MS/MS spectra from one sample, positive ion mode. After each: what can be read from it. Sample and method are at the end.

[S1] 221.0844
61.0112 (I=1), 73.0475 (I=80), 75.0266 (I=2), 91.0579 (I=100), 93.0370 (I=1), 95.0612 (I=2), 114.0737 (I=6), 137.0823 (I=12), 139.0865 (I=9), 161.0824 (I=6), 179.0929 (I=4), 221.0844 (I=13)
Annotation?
Reads as metal adduct ion. tR 943 s.

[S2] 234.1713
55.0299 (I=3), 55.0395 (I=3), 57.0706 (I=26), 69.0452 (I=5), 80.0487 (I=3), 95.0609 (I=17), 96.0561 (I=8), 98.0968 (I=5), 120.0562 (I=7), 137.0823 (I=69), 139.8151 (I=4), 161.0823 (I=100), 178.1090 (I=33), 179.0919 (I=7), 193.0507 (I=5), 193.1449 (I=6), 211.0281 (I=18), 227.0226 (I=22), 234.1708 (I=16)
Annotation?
C12H20N5+; most likely C12H19N5 as [M+H]+. No structure assigned. tR 943 s.
Peaks: 57.0706: C4H9+; 69.0452: C3H5N2+; 95.0609: C5H7N2+; 96.0561: C4H6N3+; 98.0968: C6H12N+; 120.0562: C6H6N3+; 137.0823: C6H9N4+ loss of C6H11N; 161.0823: C8H9N4+ loss of C4H11N; 178.1090: C8H12N5+ loss of C4H8; 193.1449: C10H17N4+ loss of C2H3N; 234.1708: C12H20N5+ precursor

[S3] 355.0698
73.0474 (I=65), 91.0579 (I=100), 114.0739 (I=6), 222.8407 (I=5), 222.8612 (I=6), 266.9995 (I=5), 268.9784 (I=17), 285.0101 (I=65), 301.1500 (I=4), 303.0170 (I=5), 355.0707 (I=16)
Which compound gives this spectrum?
Reads as siloxane background ion. tR 944 s.

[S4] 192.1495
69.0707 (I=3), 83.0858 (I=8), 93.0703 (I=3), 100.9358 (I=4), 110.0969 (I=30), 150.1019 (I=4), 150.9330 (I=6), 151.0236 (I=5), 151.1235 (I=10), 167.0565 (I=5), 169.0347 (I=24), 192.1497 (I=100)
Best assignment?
Tentative composition C11H18N3+. tR 944 s.
Ranked candidates for C11H17N3 [M+H]+: 2-cyclohexyl-4,6-dimethyl-1,3,5-triazine, Cc1nc(C)nc(C2CCCCC2)n1: 14%; other: 86%
Peaks: 69.0707: C5H9+; 83.0858: C6H11+; 93.0703: C7H9+ loss of C4H9N3; 110.0969: C7H12N+ loss of C4H6N2; 151.1235: C9H15N2+ loss of C2H3N; 192.1497: C11H18N3+ precursor

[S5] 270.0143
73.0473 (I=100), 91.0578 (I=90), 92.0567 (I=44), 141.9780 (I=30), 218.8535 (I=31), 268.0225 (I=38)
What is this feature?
Reads as siloxane background ion. tR 946 s.

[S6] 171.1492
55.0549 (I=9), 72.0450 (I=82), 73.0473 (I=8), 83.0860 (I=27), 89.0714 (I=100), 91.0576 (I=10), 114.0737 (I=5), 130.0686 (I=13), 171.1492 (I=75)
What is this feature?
C9H19N2O+; most likely C9H18N2O as [M+H]+. No structure assigned. tR 946 s.
Ranked candidates for C9H18N2O [M+H]+: 3-Cyclohexyl-1,1-dimethylurea, CN(C)C(=O)NC1CCCCC1: 14%; other: 86%
Peaks: 55.0549: C4H7+; 72.0450: C3H6NO+ loss of C6H13N; 83.0860: C6H11+ loss of C3H8N2O; 89.0714: C3H9N2O+ loss of C6H10; 171.1492: C9H19N2O+ precursor

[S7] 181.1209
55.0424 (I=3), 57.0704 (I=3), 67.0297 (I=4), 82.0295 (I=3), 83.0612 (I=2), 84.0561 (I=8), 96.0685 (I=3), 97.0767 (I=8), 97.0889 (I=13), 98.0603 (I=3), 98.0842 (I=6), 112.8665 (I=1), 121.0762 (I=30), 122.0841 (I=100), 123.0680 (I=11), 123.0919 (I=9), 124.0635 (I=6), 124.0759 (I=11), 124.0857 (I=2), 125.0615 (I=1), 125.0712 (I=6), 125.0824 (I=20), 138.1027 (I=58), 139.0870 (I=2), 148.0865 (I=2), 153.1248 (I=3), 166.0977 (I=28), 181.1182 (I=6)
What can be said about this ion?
Low-mass fragments fit 166.0977 C8H12N3O+, 138.1027 C7H12N3+, 125.0824 C5H9N4+, 125.0712 C6H9N2O+, 124.0759 C7H10NO+, 123.0919 C7H11N2+, 121.0762 C7H9N2+, 84.0561 C3H6N3+. No formula scored well. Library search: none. tR 947 s.

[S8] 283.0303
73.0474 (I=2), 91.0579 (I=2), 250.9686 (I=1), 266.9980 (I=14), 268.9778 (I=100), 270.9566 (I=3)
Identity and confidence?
Reads as inorganic or metal-containing ion. tR 947 s.

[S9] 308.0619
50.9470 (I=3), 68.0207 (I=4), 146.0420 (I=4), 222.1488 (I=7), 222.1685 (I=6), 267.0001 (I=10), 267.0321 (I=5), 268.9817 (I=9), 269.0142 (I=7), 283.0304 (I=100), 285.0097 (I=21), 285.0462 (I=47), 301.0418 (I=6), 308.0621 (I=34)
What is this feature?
Reads as metal adduct ion. tR 948 s.

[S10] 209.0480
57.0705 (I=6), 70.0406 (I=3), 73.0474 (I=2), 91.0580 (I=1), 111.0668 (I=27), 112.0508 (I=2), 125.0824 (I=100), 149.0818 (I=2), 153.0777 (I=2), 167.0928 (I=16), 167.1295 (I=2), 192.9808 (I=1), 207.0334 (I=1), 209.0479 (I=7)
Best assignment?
Low-mass fragments fit 111.0668 C4H7N4+, 57.0705 C4H9+. No formula scored well. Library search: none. tR 948 s.

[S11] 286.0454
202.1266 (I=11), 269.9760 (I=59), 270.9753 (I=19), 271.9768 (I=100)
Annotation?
Reads as inorganic or metal-containing ion. This scan alone may not settle the call. tR 948 s.

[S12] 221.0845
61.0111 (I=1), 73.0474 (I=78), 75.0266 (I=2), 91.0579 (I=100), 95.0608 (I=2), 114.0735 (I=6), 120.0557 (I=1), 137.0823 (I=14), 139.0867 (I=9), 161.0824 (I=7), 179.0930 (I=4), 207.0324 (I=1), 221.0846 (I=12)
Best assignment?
Reads as metal adduct ion. tR 949 s.

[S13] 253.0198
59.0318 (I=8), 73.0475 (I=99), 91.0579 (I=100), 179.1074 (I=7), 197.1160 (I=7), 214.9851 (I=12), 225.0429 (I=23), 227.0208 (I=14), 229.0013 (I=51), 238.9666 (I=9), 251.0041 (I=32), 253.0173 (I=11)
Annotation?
Probably not a sample metabolite as such: iron adduct ion, FeC7H17O4S+. tR 949 s.

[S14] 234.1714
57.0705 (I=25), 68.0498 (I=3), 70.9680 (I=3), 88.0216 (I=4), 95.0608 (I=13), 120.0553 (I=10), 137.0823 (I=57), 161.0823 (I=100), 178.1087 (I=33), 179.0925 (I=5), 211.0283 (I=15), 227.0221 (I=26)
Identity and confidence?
C12H20N5+; most likely C12H19N5 as [M+H]+. No structure assigned. tR 949 s.
Peaks: 57.0705: C4H9+; 95.0608: C5H7N2+; 120.0553: C6H6N3+; 137.0823: C6H9N4+ loss of C6H11N; 161.0823: C8H9N4+ loss of C4H11N; 178.1087: C8H12N5+ loss of C4H8

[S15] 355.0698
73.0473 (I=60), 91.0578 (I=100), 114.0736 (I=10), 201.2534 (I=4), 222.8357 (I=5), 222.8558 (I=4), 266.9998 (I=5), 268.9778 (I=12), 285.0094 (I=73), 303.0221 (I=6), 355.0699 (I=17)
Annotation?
Reads as siloxane background ion. tR 950 s.

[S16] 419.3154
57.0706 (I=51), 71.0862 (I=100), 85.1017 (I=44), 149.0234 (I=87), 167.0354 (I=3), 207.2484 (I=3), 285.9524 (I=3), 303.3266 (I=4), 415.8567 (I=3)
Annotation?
C26H43O4+; most likely C26H42O4 as [M+H]+. No structure assigned. Likely class: Benzene and substituted derivatives. tR 950 s.
Ranked candidates for C26H42O4 [M+H]+: Diisononyl phthalate, CC(C)CCCCCCOC(=O)c1ccccc1C(=O)OCCCCCCC(C)C: 30%; Bis(3,5,5-trimethylhexyl) phthalate, CC(CCOC(=O)c1ccccc1C(=O)OCCC(C)CC(C)(C)C)CC(C)(C)C: 5%; bis(2,4-dimethylheptyl) benzene-1,2-dicarboxylate, CCCC(C)CC(C)COC(=O)c1ccccc1C(=O)OCC(C)CC(C)CCC: 3%; other: 62%
Peaks: 57.0706: C4H9+; 71.0862: C5H11+; 85.1017: C6H13+; 149.0234: C8H5O3+

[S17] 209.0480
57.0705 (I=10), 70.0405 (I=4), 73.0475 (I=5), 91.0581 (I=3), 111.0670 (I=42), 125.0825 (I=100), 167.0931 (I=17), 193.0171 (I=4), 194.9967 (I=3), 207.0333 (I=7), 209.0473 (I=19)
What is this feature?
Low-mass fragments fit 111.0670 C4H7N4+, 57.0705 C4H9+. No formula scored well. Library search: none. tR 953 s.

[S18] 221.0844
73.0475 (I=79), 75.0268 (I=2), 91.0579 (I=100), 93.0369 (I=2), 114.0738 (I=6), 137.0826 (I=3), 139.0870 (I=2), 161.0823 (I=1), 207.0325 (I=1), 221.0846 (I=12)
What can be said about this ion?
Reads as metal adduct ion. tR 954 s.

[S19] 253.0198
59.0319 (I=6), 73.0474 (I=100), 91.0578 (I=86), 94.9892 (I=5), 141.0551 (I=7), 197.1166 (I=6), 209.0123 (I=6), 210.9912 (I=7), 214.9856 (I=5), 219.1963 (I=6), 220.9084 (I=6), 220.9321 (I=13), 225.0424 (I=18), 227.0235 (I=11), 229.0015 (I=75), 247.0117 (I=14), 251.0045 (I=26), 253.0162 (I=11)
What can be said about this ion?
Probably not a sample metabolite as such: iron adduct ion, FeC7H17O4S+. tR 954 s.

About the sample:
Source given for the study: environmental samples
Mass spectrometer: Q Exactive HF
Preparation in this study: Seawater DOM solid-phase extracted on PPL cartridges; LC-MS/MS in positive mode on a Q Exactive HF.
This injection: extract: PPL solid-phase extraction; setting: incubation experiment E3; method: LC-MS/MS positive mode, Q Exactive HF; material: seawater dissolved organic matter
Project: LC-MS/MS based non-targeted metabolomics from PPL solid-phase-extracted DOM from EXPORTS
Keywords: DOM, LC-MS/MS
MassIVE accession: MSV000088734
